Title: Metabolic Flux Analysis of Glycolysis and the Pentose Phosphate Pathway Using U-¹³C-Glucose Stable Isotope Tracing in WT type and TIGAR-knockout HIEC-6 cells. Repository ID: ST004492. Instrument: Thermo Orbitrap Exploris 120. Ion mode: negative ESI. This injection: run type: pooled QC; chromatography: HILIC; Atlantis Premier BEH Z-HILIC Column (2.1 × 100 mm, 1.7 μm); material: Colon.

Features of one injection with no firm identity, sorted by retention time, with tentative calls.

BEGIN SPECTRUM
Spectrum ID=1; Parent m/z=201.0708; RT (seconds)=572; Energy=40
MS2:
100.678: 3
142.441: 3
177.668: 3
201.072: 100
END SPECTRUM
Ion formula probably C16H9-. Possibly formed in the source.

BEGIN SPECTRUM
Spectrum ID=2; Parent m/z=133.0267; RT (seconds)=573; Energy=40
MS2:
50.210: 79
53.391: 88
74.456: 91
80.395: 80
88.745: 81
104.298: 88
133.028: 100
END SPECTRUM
Ion formula C4HN6-; adduct and structure open. Possibly formed in the source. Much of the strong signal is not assigned to this ion.

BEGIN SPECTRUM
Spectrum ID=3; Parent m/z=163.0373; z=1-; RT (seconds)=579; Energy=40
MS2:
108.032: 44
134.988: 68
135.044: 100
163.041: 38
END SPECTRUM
Ion formula C5H3N6O-; adduct and structure open. Another ion of the same compound would help confirm this. The spectrum may be mixed.

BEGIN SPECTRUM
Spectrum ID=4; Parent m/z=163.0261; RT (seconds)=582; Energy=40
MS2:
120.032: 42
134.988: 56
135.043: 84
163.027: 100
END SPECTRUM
Ion formula probably C6H3N4O2-. Much of the strong signal is not assigned to this ion. The spectrum may be mixed.

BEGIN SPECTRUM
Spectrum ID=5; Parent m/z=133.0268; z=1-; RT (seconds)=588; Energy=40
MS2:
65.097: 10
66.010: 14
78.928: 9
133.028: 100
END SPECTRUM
Ion formula probably C4HN6-. Possibly formed in the source.

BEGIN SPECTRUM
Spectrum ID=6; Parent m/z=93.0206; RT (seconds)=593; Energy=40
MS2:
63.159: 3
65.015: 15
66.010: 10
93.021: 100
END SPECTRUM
Likely formula C3H2N4 ([M-H]-, ion C3HN4-).

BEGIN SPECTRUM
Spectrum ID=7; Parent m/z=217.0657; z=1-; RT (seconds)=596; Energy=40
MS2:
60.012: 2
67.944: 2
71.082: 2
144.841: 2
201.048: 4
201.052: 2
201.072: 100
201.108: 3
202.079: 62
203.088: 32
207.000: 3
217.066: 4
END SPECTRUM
Ion formula probably C16H9O-.

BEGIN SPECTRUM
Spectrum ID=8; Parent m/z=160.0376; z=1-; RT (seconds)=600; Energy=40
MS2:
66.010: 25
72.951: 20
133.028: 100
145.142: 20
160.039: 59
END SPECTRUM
Ion formula C5H2N7-; adduct and structure open. This scan alone may not settle the call.
